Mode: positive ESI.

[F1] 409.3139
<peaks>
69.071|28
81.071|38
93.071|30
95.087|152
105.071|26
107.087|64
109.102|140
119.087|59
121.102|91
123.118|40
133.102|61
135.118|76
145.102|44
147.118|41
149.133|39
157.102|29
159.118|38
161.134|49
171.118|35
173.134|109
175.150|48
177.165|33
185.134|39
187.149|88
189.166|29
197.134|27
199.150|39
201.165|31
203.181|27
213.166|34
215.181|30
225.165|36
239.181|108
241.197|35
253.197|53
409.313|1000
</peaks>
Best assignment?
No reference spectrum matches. No formula scored well. Small ions: 173.134 C13H17+, 157.102 C12H13+, 149.133 C11H17+, 145.102 C11H13+, 123.118 C9H15+, 119.087 C9H11+, 109.102 C8H13+, 107.087 C8H11+, 105.071 C8H9+. Retention time: 6.0 min.

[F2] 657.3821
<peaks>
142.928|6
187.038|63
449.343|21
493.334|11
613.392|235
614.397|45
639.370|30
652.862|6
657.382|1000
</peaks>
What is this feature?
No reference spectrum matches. No formula scored well. Retention time: 6.0 min.

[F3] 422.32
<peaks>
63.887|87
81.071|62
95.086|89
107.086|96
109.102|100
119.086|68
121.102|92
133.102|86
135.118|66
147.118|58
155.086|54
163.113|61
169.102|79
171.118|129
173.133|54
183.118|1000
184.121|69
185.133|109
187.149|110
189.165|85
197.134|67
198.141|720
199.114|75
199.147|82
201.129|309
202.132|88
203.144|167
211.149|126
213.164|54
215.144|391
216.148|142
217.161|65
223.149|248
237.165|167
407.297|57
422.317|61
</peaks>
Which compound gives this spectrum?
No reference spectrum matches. No formula scored well. Small ions: 173.133 C13H17+, 171.118 C13H15+, 169.102 C13H13+, 163.113 C11H15O+, 155.086 C12H11+, 147.118 C11H15+, 119.086 C9H11+, 109.102 C8H13+, 107.086 C8H11+, 95.086 C7H11+, 81.071 C6H9+. Retention time: 6.0 min.

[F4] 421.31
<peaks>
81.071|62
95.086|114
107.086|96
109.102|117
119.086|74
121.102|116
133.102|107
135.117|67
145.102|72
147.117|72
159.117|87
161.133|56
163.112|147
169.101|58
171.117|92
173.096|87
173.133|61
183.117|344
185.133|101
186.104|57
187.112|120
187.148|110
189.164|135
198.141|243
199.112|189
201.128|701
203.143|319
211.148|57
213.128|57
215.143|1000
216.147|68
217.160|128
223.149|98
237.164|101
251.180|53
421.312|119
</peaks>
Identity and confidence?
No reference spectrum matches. No formula scored well. Small ions: 173.133 C13H17+, 171.117 C13H15+, 169.101 C13H13+, 161.133 C12H17+, 159.117 C12H15+, 147.117 C11H15+, 145.102 C11H13+, 119.086 C9H11+, 109.102 C8H13+, 107.086 C8H11+, 95.086 C7H11+, 81.071 C6H9+. Retention time: 6.0 min.

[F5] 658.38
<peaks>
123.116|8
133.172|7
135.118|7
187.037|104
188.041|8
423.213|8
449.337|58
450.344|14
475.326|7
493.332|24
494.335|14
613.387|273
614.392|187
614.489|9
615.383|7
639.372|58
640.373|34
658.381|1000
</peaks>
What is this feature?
Likely formula C39H54O7 ([M+Na]+, ion C39H54NaO7+). The selected precursor is its M+1 isotope peak. Confidence 0.74. Retention time: 6.0 min.

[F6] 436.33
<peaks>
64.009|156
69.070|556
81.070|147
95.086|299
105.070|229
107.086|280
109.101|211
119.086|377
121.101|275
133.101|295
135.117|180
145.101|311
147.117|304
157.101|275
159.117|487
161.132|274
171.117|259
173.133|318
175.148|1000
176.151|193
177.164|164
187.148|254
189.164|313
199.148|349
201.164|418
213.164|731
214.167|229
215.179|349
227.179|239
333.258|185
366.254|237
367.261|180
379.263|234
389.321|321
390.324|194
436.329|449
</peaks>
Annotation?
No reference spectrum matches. No formula scored well. Small ions: 173.133 C13H17+, 171.117 C13H15+, 161.132 C12H17+, 159.117 C12H15+, 157.101 C12H13+, 147.117 C11H15+, 145.101 C11H13+, 119.086 C9H11+, 109.101 C8H13+, 107.086 C8H11+, 105.070 C8H9+, 95.086 C7H11+, 81.070 C6H9+, 69.070 C5H9+. Retention time: 6.0 min.

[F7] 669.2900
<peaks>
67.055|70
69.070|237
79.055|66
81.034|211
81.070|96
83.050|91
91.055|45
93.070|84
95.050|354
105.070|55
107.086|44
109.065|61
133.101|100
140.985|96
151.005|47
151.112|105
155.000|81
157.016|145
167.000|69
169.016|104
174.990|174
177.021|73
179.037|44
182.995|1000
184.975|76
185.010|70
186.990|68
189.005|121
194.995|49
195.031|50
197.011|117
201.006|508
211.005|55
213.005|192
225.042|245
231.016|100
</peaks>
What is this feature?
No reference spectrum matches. No formula scored well. Small ions: 109.065 C7H9O+, 105.070 C8H9+, 95.050 C6H7O+, 93.070 C7H9+, 83.050 C5H7O+, 81.070 C6H9+, 81.034 C5H5O+, 79.055 C6H7+, 69.070 C5H9+, 67.055 C5H7+. Retention time: 6.0 min.

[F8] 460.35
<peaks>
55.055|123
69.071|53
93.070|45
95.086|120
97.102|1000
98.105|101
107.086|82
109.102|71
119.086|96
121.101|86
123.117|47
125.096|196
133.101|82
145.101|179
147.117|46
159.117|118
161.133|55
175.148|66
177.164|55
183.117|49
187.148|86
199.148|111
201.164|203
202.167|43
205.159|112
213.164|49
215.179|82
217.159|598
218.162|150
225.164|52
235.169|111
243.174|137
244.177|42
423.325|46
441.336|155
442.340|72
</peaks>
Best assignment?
Ion formula C29H47O4+; adduct and structure open. The selected precursor is its M+1 isotope peak. Confidence 0.92. Retention time: 6.1 min.

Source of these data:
Organism or sample type: Euphorbiaceae
Instrument: Q-Exactive Plus
Preparation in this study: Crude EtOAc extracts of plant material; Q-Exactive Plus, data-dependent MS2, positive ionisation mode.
Material: plant crude extract
Setting: New Caledonia
Extract: ethyl acetate
Method: Q-Exactive Plus, ddMS2, positive mode
Study: New Caledonian Euphorbiaceae part1
